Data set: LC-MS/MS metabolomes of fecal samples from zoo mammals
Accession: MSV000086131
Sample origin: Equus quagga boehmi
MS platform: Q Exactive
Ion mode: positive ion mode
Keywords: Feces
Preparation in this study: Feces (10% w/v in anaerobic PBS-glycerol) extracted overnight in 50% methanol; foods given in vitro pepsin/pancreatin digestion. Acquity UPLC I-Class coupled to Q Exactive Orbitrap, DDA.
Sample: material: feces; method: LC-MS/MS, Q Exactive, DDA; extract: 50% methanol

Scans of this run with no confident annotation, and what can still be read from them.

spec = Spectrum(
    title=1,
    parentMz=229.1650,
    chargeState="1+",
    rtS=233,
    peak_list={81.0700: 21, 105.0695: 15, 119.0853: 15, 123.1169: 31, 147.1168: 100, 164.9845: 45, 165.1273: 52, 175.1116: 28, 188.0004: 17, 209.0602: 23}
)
Ion formula C10H21N4O2+; adduct and structure open. This scan alone may not settle the call.

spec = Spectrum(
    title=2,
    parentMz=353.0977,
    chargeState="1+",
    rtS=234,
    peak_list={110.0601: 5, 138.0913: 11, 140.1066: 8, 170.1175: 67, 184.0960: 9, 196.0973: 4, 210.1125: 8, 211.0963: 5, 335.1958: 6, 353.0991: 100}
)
Best ion formula, uncertain: C18H18NaO6+. This scan alone may not settle the call.

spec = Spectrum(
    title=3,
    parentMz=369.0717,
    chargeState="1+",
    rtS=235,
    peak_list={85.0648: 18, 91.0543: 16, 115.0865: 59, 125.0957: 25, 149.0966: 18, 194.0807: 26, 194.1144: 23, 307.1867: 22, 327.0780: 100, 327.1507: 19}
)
Best ion formula, uncertain: C18H18KO6+. This ion alone may not settle the call.

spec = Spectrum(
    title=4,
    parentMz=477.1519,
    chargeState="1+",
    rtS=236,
    peak_list={147.1166: 4, 237.1634: 5, 255.1741: 7, 283.1688: 4, 301.1794: 17, 395.1274: (10, "C26H19O4+ (loss of CH6O4)"), 405.1113: 3, 413.1376: (15, "C26H21O5+ (loss of CH2O2 + H2O)"), 423.1219: (100, "C27H19O5+ (loss of 3 H2O)"), 441.1328: (8, "C27H21O6+ (loss of 2 H2O)")}
)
Best ion formula, uncertain: C27H25O8+. This scan alone may not settle the call. (p = 0.88)

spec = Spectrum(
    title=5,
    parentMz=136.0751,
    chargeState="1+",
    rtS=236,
    peak_list={71.0291: 2, 79.0543: (2, "C6H7+ (loss of C2H3NO)"), 91.0542: (17, "C7H7+ (loss of CH3NO)"), 93.0700: (14, "C7H9+ (loss of HNCO)"), 95.0492: (5, "C6H7O+ (loss of C2H3N)"), 107.0856: 19, 108.0444: (3, "C6H6NO+ (loss of C2H4)"), 113.9637: 8, 126.0550: 3, 136.0757: (100, "C8H10NO+ precursor")}
)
Ion formula C8H10NO+; adduct and structure open. (p = 1.00)

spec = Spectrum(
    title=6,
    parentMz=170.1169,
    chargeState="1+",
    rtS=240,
    peak_list={97.0075: 6, 110.0964: (6, "C7H12N+ (loss of C2H4O2)"), 120.0236: 5, 128.9506: 16, 130.0079: 16, 138.0912: (100, "C8H12NO+ (loss of CH4O)"), 141.1272: 13, 146.9614: 10, 148.0182: 18, 170.1174: (53, "C9H16NO2+ precursor")}
)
Likely formula C9H15NO2 ([M+H]+, ion C9H16NO2+). (p = 0.81)

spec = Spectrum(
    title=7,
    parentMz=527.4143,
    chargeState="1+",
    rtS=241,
    peak_list={229.1429: 3, 242.1744: (6, "C13H24NO3+"), 268.1903: (100, "C15H26NO3+"), 269.1938: 26, 271.2014: (5, "C14H27N2O3+"), 311.2686: 2, 339.2635: 3, 508.3769: 3, 509.3587: 4, 510.3574: 3}
)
Likely formula C28H54N4O5 ([M+H]+, ion C28H55N4O5+). This scan alone may not settle the call. (p = 0.83)

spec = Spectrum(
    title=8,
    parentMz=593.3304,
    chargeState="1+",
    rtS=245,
    peak_list={126.0916: 3, 301.1541: (10, "C17H21N2O3+"), 313.1191: (7, "C17H17N2O4+"), 343.1645: (8, "C19H23N2O4+"), 344.1734: (24, "C19H24N2O4+•"), 345.1802: (56, "C19H25N2O4+"), 452.2223: (15, "C30H30NO3+ (loss of C3H15N3O3)"), 468.2489: (100, "C26H34N3O5+ (loss of C7H11NO)"), 470.2653: (33, "C26H36N3O5+ (loss of C7H9NO)"), 593.3324: (25, "C33H45N4O6+ precursor")}
)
Tentatively Urobilinogen, CCC1=C(C)C(Cc2[nH]c(Cc3[nH]c(CC4NC(=O)C(C)=C4CC)c(C)c3CCC(=O)O)c(CCC(=O)O)c2C)NC1=O (C33H44N4O6, [M+H]+). Likely class: Tetrapyrroles and derivatives. (p = 0.56).
Candidates for C33H44N4O6 [M+H]+, with the chance of each: 56% Urobilinogen, CCC1=C(C)C(Cc2[nH]c(Cc3[nH]c(CC4NC(=O)C(C)=C4CC)c(C)c3CCC(=O)O)c(CCC(=O)O)c2C)NC1=O; 4% CCC=C(C)C(Cc1[nH]c(C=C2N=C(CC3NC(=O)C(C)=C3CC)C(C)=C2CCC(=O)O)c(CCC(=O)O)c1C)NC=O; 4% CCC1=C(C)C(Cc2[nH]c(Cc3[nH]c(CC4NC(=O)C(CC)=C4C)c(C)c3CCC(=O)O)c(CCC(=O)O)c2C)NC1=O; 36% not listed

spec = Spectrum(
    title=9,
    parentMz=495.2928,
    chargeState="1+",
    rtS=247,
    peak_list={109.0649: (30, "C7H9O+"), 147.1170: (23, "C11H15+"), 223.1483: (30, "C17H19+"), 251.1793: (31, "C19H23+"), 269.1899: (66, "C19H25O+"), 287.2001: (100, "C19H27O2+"), 301.1806: (18, "C19H25O3+ (loss of C8H18O5)"), 423.1229: 38, 441.1323: 20, 495.2999: (31, "C27H43O8+ precursor")}
)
Best ion formula, uncertain: C27H43O8+. (p = 0.58)

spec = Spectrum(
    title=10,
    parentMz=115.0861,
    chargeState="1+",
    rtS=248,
    peak_list={56.0497: (3, "C3H6N+ (loss of C2H5NO)"), 58.0654: (21, "C3H8N+ (loss of C2H3NO)"), 87.0916: (14, "C4H11N2+ (loss of CO)"), 115.0865: (100, "C5H11N2O+ precursor")}
)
Tentatively 1,3-Dimethyl-2-imidazolidinone, CN1CCN(C)C1=O (C5H10N2O, [M+H]+). (p = 0.68).
Candidates for C5H10N2O [M+H]+, with the chance of each: 68% 1,3-Dimethyl-2-imidazolidinone, CN1CCN(C)C1=O; 7% 1-methylpiperazin-2-one, CN1CCNCC1=O; 25% not listed

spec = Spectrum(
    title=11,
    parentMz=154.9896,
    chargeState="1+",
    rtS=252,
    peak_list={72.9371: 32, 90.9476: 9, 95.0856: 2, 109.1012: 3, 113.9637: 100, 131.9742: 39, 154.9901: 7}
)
Likely inorganic or metal-containing ion. (p = 0.80)

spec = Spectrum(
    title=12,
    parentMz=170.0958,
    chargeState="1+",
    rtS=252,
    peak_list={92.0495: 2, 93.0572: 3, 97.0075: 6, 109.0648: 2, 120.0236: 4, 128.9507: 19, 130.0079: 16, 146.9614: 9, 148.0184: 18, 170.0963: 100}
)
Best ion formula, uncertain: C12H12N+.

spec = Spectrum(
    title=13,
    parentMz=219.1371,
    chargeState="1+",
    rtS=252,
    peak_list={131.0018: 28, 145.1010: (48, "C11H13+ (loss of C3H6O2)"), 149.0121: 69, 155.0294: 54, 159.1168: (65, "C12H15+ (loss of C2H4O2)"), 173.1323: (33, "C13H17+ (loss of CH2O2)"), 177.0070: 46, 183.1170: (34, "C14H15+ (loss of 2 H2O)"), 201.1273: (49, "C14H17O+ (loss of H2O)"), 219.1382: (100, "C14H19O2+ precursor")}
)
Ion formula C14H19O2+; adduct and structure open. (p = 0.99)

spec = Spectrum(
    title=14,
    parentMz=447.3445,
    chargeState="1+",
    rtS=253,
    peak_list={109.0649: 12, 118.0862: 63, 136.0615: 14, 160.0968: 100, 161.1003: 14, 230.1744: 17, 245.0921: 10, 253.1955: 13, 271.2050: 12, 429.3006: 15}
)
Best ion formula, uncertain: C28H47O4+. This scan alone may not settle the call. Some main peaks are unassigned, so the spectrum may be mixed.

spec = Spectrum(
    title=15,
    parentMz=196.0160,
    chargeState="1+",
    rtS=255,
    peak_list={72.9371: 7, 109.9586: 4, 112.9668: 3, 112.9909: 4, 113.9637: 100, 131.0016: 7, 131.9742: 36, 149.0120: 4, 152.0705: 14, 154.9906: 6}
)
Reads as iron adduct ion (FeC6H10N3O+). (p = 0.86)

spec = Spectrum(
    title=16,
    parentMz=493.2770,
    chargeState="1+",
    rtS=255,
    peak_list={109.0649: (27, "C7H9O+"), 147.1167: (33, "C11H15+"), 239.1792: (54, "C18H23+"), 249.1635: (12, "C19H21+"), 257.1894: (67, "C18H25O+"), 267.1740: (35, "C19H23O+"), 285.1846: (100, "C19H25O2+"), 303.1953: (21, "C19H27O3+ (loss of C8H14O5)"), 475.2726: 20, 493.2738: (43, "C27H41O8+ precursor")}
)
Best ion formula, uncertain: C27H41O8+. This scan alone may not settle the call. (p = 0.69)

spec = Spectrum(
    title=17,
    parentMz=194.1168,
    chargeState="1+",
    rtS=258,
    peak_list={58.0654: (5, "C3H8N+ (loss of C8H8O2)"), 82.0650: (6, "C5H8N+ (loss of C6H8O2)"), 107.9599: 6, 108.9611: 5, 109.9587: 7, 111.9684: 11, 135.0440: (12, "C8H7O2+ (loss of C3H9N)"), 138.0549: (23, "C7H8NO2+ (loss of C4H8)"), 148.1119: (6, "C10H14N+ (loss of CH2O2)"), 194.1175: (100, "C11H16NO2+ precursor")}
)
Likely formula C11H15NO2 ([M+H]+, ion C11H16NO2+). (p = 0.75)

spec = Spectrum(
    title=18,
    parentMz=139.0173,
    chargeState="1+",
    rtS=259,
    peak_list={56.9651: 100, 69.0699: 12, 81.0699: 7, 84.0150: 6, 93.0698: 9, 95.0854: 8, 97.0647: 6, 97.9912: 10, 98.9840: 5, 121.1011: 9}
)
Reads as calcium adduct ion (CaC4H7N2O+). (p = 0.92)

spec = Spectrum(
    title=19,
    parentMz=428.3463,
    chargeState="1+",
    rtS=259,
    peak_list={144.1019: (17, "C7H14NO2+"), 212.2006: (14, "C13H26NO+"), 261.1177: 9, 271.2013: (10, "C14H27N2O3+ (loss of C9H19NO)"), 297.2895: (11, "C18H37N2O+ (loss of C5H9NO3)"), 298.2370: (13, "C17H32NO3+ (loss of C6H14N2O)"), 314.3161: (7, "C18H40N3O+ (loss of C5H6O3)"), 410.2089: 6, 411.1960: 13, 428.3478: (100, "C23H46N3O4+ precursor")}
)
Likely formula C23H45N3O4 ([M+H]+, ion C23H46N3O4+). This scan alone may not settle the call. (p = 0.72)

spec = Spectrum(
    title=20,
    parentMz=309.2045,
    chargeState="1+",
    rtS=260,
    peak_list={81.0699: (19, "C6H9+"), 93.0698: (13, "C7H9+"), 95.0855: (13, "C7H11+"), 107.0855: (14, "C8H11+"), 109.0648: (15, "C7H9O+"), 263.1066: 100, 268.1121: 24, 273.1843: (18, "C18H25O2+ (loss of 2 H2O)"), 286.1224: 18, 291.1951: (27, "C18H27O3+ (loss of H2O)")}
)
Ion formula C18H29O4+; adduct and structure open. (p = 0.93)

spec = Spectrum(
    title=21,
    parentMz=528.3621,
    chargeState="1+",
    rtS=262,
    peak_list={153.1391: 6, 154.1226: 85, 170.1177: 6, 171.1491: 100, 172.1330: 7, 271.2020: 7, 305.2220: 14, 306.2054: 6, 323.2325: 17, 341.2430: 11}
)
Candidate ion formulas, none certain: C27H50N3O7+ (score 0.26, explains 98%). By mass alone: 172.1330 C9H18NO2+, 171.1491 C9H19N2O+, 170.1177 C9H16NO2+, 154.1226 C9H16NO+, 153.1391 C9H17N2+.

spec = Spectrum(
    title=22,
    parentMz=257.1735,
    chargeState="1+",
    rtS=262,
    peak_list={175.1481: (45, "C13H19+ (loss of CH6O4)"), 182.0964: 44, 185.1324: (51, "C14H17+ (loss of H8O4)"), 193.1585: (20, "C13H21O+ (loss of CH2O2 + H2O)"), 203.1429: (44, "C14H19O+ (loss of 3 H2O)"), 210.0912: 25, 221.1534: (100, "C14H21O2+ (loss of 2 H2O)"), 228.1016: 56, 229.1050: 26, 257.1733: (17, "C14H25O4+ precursor")}
)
Tentatively the lipid FA 14:2;O2 (C14H24O4, [M+H]+). (p = 0.54)

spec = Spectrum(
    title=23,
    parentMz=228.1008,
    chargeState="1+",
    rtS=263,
    peak_list={113.9638: 3, 131.9742: 2, 163.9403: 3, 164.9845: 2, 165.0703: (4, "C13H9+ (loss of CH5NO2)"), 174.9928: 2, 181.9507: 2, 182.0964: (67, "C13H12N+ (loss of CH2O2)"), 187.0166: 2, 228.1017: (100, "C14H14NO2+ precursor")}
)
Best ion formula, uncertain: C14H14NO2+. (p = 0.65)

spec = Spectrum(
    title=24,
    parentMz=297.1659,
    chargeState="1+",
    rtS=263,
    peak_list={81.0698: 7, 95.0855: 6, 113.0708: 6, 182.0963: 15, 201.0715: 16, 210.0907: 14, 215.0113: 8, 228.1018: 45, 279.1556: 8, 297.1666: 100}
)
Ion formula C14H26NaO5+; adduct and structure open. This ion alone may not settle the call.

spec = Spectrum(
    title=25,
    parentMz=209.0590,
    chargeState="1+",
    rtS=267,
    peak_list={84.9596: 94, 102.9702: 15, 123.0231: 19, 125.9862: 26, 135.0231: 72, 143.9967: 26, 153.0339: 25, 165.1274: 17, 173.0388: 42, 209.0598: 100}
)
Reads as calcium adduct ion (CaC8H13N2O2+). This scan alone may not settle the call. (p = 0.68)

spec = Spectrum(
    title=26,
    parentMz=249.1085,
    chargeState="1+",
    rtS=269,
    peak_list={93.0699: (5, "C7H9+ (loss of C5H9NaO4)"), 95.0855: (5, "C7H11+ (loss of C5H7NaO4)"), 107.0853: (5, "C8H11+ (loss of C4H7NaO4)"), 119.0857: (4, "C9H11+ (loss of C3H7NaO4)"), 121.1011: (4, "C9H13+ (loss of C3H5NaO4)"), 185.1327: 4, 203.1428: 4, 213.1272: 4, 231.1381: 8, 249.1095: (100, "C12H18NaO4+ precursor")}
)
Likely formula C12H18O4 ([M+Na]+, ion C12H18NaO4+). This ion alone may not settle the call. (p = 0.83)

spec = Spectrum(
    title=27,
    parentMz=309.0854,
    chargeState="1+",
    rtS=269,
    peak_list={81.0699: 3, 109.0648: 2, 263.0812: (100, "C16H11N2O2+ (loss of CH2O2)"), 273.1849: 3, 281.0917: (92, "C16H13N2O3+ (loss of CO)"), 291.1941: 3, 309.0866: (95, "C17H13N2O4+ precursor")}
)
[M+H]+ of C17H12N2O4, probably Flazin, O=C(O)c1cc2c([nH]c3ccccc32)c(-c2ccc(CO)o2)n1. (p = 0.75).
Candidates for C17H12N2O4 [M+H]+, with the chance of each: 75% Flazin, O=C(O)c1cc2c([nH]c3ccccc32)c(-c2ccc(CO)o2)n1; 25% not listed

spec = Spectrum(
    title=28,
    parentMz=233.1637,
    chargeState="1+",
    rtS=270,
    peak_list={56.0497: 3, 84.0808: (100, "C5H10N+ (loss of C9H11NO)"), 86.0963: (6, "C5H12N+ (loss of C9H9NO)"), 105.9631: 2, 112.0757: (10, "C6H10NO+ (loss of C8H11N)"), 145.9660: 2, 148.1119: 3, 151.9772: 4, 233.1652: (88, "C14H21N2O+ precursor")}
)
Likely formula C14H20N2O ([M+H]+, ion C14H21N2O+). (p = 0.90).
Candidates for C14H20N2O [M+H]+, with the chance of each: 10% Cc1cccc(C)c1NC(=O)CN(C)C1CC1 (in silico); 90% not listed

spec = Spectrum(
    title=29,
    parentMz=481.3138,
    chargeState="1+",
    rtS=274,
    peak_list={109.0648: (22, "C7H9O+"), 251.1791: (23, "C19H23+"), 269.1897: 40, 271.2048: (5, "C19H27O+"), 272.2088: 11, 285.1841: 5, 287.2001: (100, "C19H27O2+ (loss of C8H18O5)"), 303.1958: (6, "C19H27O3+ (loss of C8H18O4)"), 305.2106: (14, "C19H29O3+ (loss of C8H16O4)"), 311.1025: 6}
)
Likely formula C27H44O7 ([M+H]+, ion C27H45O7+). Likely class: Steroids and steroid derivatives. (p = 0.90)

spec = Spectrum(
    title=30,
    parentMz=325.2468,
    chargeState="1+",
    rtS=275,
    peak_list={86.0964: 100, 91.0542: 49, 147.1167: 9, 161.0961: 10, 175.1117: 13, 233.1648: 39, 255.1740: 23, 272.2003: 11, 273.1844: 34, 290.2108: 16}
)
Candidate ion formulas, none certain: C18H33N2O3+ (score 0.13, explains 68%). Mass differences fit H2O + NH3 to 290.2108. By mass alone: 147.1167 C11H15+, 91.0542 C7H7+, 86.0964 C5H12N+.

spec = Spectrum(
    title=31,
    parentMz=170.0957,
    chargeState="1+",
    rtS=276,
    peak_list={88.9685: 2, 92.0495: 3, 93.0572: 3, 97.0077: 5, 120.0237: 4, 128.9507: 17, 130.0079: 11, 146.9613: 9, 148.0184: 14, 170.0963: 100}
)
Best ion formula, uncertain: C12H12N+.

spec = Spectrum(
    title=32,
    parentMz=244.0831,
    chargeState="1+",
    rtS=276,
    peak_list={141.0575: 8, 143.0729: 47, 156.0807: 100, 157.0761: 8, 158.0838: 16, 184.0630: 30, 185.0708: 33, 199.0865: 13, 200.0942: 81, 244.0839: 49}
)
Mass differences fit CO2 to 200.0942, C2H4O2 to 184.0630, C3H2O3 to 158.0838.

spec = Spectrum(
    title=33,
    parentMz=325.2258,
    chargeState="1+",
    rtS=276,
    peak_list={81.0698: 4, 84.0807: (8, "C5H10N+"), 86.0964: (100, "C5H12N+"), 91.0542: (49, "C7H7+ benzyl/tropylium"), 95.0853: (4, "C7H11+"), 233.1648: (41, "C14H21N2O+ (loss of C7H8)"), 255.1748: 4, 273.1844: 6, 289.1808: 4, 325.2288: (12, "C21H29N2O+ precursor")}
)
[M]+ of C21H29N2O, probably Denatonium, CC[N+](CC)(CC(=O)Nc1c(C)cccc1C)Cc1ccccc1. Likely class: Carboxylic acids and derivatives. (p = 0.88).
Candidates for C21H29N2O [M]+, with the chance of each: 88% Denatonium, CC[N+](CC)(CC(=O)Nc1c(C)cccc1C)Cc1ccccc1; 12% not listed

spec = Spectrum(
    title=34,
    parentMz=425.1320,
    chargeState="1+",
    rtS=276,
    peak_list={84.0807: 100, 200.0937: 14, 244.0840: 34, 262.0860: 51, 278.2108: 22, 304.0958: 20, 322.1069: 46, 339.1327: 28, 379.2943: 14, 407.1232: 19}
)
Candidate ion formulas, none certain: C22H21N2O7+ (score 0.72, explains 86%); C14H25N4O9S+ (score 0.16, explains 86%). If right, neutral C22H20N2O7, [M+H]+. If C22H21N2O7+: peaks explained: 407.1232 C22H19N2O6+, 339.1327 C19H19N2O4+, 322.1069 C19H16NO4+, 304.0958 C19H14NO3+, 262.0860 C17H12NO2+, 84.0807 C5H10N+. Mass differences fit H2O to 407.1232, C3H2O3 to 339.1327.
